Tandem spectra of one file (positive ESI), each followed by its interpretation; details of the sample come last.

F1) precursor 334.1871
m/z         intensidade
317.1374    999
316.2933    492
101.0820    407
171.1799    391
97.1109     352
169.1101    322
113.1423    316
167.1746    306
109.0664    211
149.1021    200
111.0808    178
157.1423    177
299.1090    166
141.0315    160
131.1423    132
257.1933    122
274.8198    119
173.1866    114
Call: Fragments with one fitting formula: 131.1423 C8H19O+, 109.0664 C7H9O+. No formula scored well. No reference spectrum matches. Retention 7.4 min.

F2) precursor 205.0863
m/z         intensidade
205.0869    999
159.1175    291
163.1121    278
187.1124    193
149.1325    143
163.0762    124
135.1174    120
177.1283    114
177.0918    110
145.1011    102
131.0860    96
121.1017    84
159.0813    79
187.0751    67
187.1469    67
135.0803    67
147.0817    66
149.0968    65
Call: Best ion formula, uncertain: C12H13O3+. This scan alone may not settle the call. Retention 7.5 min.

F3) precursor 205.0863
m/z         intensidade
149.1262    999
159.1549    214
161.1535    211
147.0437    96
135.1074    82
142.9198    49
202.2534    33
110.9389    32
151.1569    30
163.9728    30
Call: Ion formula C12H13O3+; adduct and structure open. This scan alone may not settle the call. Much of the strong signal is not assigned to this ion. Retention 7.5 min.

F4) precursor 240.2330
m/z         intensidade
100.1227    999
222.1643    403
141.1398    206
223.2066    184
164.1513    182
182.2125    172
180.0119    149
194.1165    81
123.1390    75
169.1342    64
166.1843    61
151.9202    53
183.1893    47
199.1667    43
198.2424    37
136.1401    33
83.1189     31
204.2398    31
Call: Precursor loses NH3 to 223.2066. No formula scored well. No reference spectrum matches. Retention 7.6 min.

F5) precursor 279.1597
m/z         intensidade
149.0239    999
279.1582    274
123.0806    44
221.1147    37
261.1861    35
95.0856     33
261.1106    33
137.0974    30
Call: Tentatively Dibutyl phthalate, CCCCOC(=O)c1ccccc1C(=O)OCCCC or a related isomer (C16H22O4, [M+H]+). Likely class: Benzene and substituted derivatives. Retention 7.6 min.
Annotated peaks: 123.0806 C8H11O+ | 149.0239 C8H5O3+ | 279.1582 C16H23O4+ precursor
Possible structures for C16H22O4 [M+H]+ (probability): 0.50 Dibutyl phthalate, CCCCOC(=O)c1ccccc1C(=O)OCCCC | 0.07 Diisobutyl phthalate, CC(C)COC(=O)c1ccccc1C(=O)OCC(C)C | 0.05 MEHP, CCCCC(CC)COC(=O)c1ccccc1C(=O)O | 0.38 something else

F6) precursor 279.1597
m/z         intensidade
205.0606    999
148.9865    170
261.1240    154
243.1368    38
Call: Ion formula C16H23O4+; adduct and structure open. This scan alone may not settle the call. Much of the strong signal is not assigned to this ion. Retention 7.6 min.

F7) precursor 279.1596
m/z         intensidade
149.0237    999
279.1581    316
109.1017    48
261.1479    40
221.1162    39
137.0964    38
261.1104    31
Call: Tentatively Dibutyl phthalate, CCCCOC(=O)c1ccccc1C(=O)OCCCC or a related isomer (C16H22O4, [M+H]+). Likely class: Benzene and substituted derivatives. Retention 7.8 min.
Annotated peaks: 109.1017 C8H13+ | 149.0237 C8H5O3+ | 261.1479 C16H21O3+ (H2O lost) | 279.1581 C16H23O4+ precursor
Possible structures for C16H22O4 [M+H]+ (probability): 0.50 Dibutyl phthalate, CCCCOC(=O)c1ccccc1C(=O)OCCCC | 0.07 Diisobutyl phthalate, CC(C)COC(=O)c1ccccc1C(=O)OCC(C)C | 0.05 MEHP, CCCCC(CC)COC(=O)c1ccccc1C(=O)O | 0.38 something else

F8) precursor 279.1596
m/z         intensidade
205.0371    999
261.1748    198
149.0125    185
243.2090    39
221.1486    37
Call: Ion formula C16H23O4+; adduct and structure open. This scan alone may not settle the call. Much of the strong signal is not assigned to this ion. Retention 7.8 min.

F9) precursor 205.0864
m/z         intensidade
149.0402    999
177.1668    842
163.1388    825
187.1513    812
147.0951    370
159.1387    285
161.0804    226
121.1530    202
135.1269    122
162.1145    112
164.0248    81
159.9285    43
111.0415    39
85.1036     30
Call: Best ion formula, uncertain: C12H13O3+. This scan alone may not settle the call. Much of the strong signal is not assigned to this ion. Retention 7.9 min.

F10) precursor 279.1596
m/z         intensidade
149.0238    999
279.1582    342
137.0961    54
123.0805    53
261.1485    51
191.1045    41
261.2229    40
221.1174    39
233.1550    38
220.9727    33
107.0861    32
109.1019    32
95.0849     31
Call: Ion C16H23O4+, likely [M+H]+ of C16H22O4; structure open. Retention 8.0 min.
Annotated peaks: 123.0805 C8H11O+ | 137.0961 C9H13O+ | 149.0238 C8H5O3+ | 261.1485 C16H21O3+ (H2O lost) | 279.1582 C16H23O4+ precursor
Possible structures for C16H22O4 [M+H]+ (probability): 0.29 Dibutyl phthalate, CCCCOC(=O)c1ccccc1C(=O)OCCCC | 0.12 Diisobutyl phthalate, CC(C)COC(=O)c1ccccc1C(=O)OCC(C)C | 0.03 Octyl hydrogen phthalate, CCCCCCCCOC(=O)c1ccccc1C(=O)O | 0.56 something else

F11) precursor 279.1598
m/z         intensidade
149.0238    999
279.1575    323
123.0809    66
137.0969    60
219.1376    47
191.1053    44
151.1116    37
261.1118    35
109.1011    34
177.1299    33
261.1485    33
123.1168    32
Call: Ion C16H23O4+, likely [M+H]+ of C16H22O4; structure open. Likely class: Benzene and substituted derivatives. Retention 8.2 min.
Annotated peaks: 123.0809 C8H11O+ | 137.0969 C9H13O+ | 149.0238 C8H5O3+ | 191.1053 C12H15O2+ (C4H8O2 lost) | 219.1376 C14H19O2+ (C2H4O2 lost) | 279.1575 C16H23O4+ precursor
Possible structures for C16H22O4 [M+H]+ (probability): 0.30 Dibutyl phthalate, CCCCOC(=O)c1ccccc1C(=O)OCCCC | 0.07 Diisobutyl phthalate, CC(C)COC(=O)c1ccccc1C(=O)OCC(C)C | 0.05 MEHP, CCCCC(CC)COC(=O)c1ccccc1C(=O)O | 0.58 something else

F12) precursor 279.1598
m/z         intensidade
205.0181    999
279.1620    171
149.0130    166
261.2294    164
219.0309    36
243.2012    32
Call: Ion formula C16H23O4+; adduct and structure open. This scan alone may not settle the call. Much of the strong signal is not assigned to this ion. Retention 8.2 min.

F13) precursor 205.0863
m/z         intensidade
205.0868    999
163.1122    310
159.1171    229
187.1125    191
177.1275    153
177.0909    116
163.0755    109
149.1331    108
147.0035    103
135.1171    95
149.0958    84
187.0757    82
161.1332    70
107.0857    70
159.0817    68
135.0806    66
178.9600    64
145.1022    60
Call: Best ion formula, uncertain: C12H13O3+. This scan alone may not settle the call. Retention 8.2 min.

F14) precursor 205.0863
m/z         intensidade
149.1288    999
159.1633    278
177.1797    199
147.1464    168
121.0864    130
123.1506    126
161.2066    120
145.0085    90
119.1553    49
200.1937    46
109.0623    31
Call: Best ion formula, uncertain: C12H13O3+. This scan alone may not settle the call. Much of the strong signal is not assigned to this ion. Retention 8.2 min.

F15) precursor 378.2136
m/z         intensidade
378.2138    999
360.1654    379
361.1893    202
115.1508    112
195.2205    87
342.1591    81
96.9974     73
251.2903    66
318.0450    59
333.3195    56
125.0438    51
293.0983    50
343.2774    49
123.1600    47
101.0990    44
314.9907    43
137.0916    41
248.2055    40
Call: Precursor loses NH3 to 361.1893. No formula scored well. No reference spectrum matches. Retention 8.3 min.

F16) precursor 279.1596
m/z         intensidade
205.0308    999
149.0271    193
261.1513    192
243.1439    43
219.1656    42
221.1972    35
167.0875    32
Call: Best ion formula, uncertain: C16H23O4+. Much of the strong signal is not assigned to this ion. Retention 8.4 min.

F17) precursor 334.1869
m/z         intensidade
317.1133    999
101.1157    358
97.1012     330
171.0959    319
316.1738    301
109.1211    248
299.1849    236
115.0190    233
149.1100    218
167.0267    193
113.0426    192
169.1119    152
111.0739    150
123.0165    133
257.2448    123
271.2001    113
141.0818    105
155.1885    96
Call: Fragments with one fitting formula: 97.1012 C7H13+. No formula scored well. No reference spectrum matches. Retention 8.4 min.

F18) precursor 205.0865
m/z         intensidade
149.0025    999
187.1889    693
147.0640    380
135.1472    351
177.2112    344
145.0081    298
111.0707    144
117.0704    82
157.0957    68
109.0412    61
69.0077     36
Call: Best ion formula, uncertain: C12H13O3+. This scan alone may not settle the call. Much of the strong signal is not assigned to this ion. Retention 8.4 min.

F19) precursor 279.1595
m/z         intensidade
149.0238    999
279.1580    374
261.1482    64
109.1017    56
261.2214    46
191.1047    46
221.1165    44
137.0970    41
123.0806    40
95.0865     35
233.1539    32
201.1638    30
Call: Ion C16H23O4+, likely [M+H]+ of C16H22O4; structure open. Likely class: Benzene and substituted derivatives. Retention 8.6 min.
Annotated peaks: 109.1017 C8H13+ | 137.0970 C9H13O+ | 149.0238 C8H5O3+ | 221.1165 C13H17O3+ (C3H6O lost) | 261.1482 C16H21O3+ (H2O lost) | 279.1580 C16H23O4+ precursor
Possible structures for C16H22O4 [M+H]+ (probability): 0.30 Dibutyl phthalate, CCCCOC(=O)c1ccccc1C(=O)OCCCC | 0.07 Diisobutyl phthalate, CC(C)COC(=O)c1ccccc1C(=O)OCC(C)C | 0.05 MEHP, CCCCC(CC)COC(=O)c1ccccc1C(=O)O | 0.58 something else

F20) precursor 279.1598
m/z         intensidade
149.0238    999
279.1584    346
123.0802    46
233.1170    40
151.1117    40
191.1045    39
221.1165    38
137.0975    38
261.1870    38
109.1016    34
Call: Ion C16H23O4+, likely [M+H]+ of C16H22O4; structure open. Likely class: Benzene and substituted derivatives. Retention 8.8 min.
Annotated peaks: 123.0802 C8H11O+ | 149.0238 C8H5O3+ | 233.1170 C14H17O3+ (C2H6O lost) | 279.1584 C16H23O4+ precursor
Possible structures for C16H22O4 [M+H]+ (probability): 0.30 Dibutyl phthalate, CCCCOC(=O)c1ccccc1C(=O)OCCCC | 0.07 Diisobutyl phthalate, CC(C)COC(=O)c1ccccc1C(=O)OCC(C)C | 0.05 MEHP, CCCCC(CC)COC(=O)c1ccccc1C(=O)O | 0.58 something else

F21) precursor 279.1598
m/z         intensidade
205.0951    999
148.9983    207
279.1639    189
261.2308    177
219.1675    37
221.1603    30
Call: Ion formula C16H23O4+; adduct and structure open. This scan alone may not settle the call. Much of the strong signal is not assigned to this ion. Retention 8.8 min.

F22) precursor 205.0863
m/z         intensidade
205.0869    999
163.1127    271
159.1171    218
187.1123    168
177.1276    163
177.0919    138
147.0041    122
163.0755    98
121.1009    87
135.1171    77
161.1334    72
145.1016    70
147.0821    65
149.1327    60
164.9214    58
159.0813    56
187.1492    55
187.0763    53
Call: Best ion formula, uncertain: C12H13O3+. This scan alone may not settle the call. Retention 8.9 min.

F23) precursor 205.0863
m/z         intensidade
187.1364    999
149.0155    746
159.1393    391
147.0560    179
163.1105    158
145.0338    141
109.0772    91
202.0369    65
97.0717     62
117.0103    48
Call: Best ion formula, uncertain: C12H13O3+. This scan alone may not settle the call. Much of the strong signal is not assigned to this ion. Retention 8.9 min.

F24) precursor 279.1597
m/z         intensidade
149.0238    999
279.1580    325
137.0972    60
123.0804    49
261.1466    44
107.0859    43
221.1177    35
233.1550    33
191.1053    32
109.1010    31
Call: Tentatively Dibutyl phthalate, CCCCOC(=O)c1ccccc1C(=O)OCCCC or a related isomer (C16H22O4, [M+H]+). Likely class: Benzene and substituted derivatives. Retention 9.0 min.
Annotated peaks: 107.0859 C8H11+ | 123.0804 C8H11O+ | 137.0972 C9H13O+ | 149.0238 C8H5O3+ | 261.1466 C16H21O3+ (H2O lost) | 279.1580 C16H23O4+ precursor
Possible structures for C16H22O4 [M+H]+ (probability): 0.57 Dibutyl phthalate, CCCCOC(=O)c1ccccc1C(=O)OCCCC | 0.04 Diisobutyl phthalate, CC(C)COC(=O)c1ccccc1C(=O)OCC(C)C | 0.39 something else

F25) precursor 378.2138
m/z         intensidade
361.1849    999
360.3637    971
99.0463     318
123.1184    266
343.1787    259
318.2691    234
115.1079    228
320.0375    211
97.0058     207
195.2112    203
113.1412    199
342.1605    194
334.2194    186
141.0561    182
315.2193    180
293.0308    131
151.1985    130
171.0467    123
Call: Precursor loses H2O + NH3 to 343.1787. Fragments with one fitting formula: 123.1184 C9H15+. No formula scored well. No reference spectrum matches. Retention 9.1 min.

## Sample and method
Mass spectrometer: LTQ Velos ETD
Sample metadata: method: lipidomics LC-MS/MS positive mode; run type: blank
Title: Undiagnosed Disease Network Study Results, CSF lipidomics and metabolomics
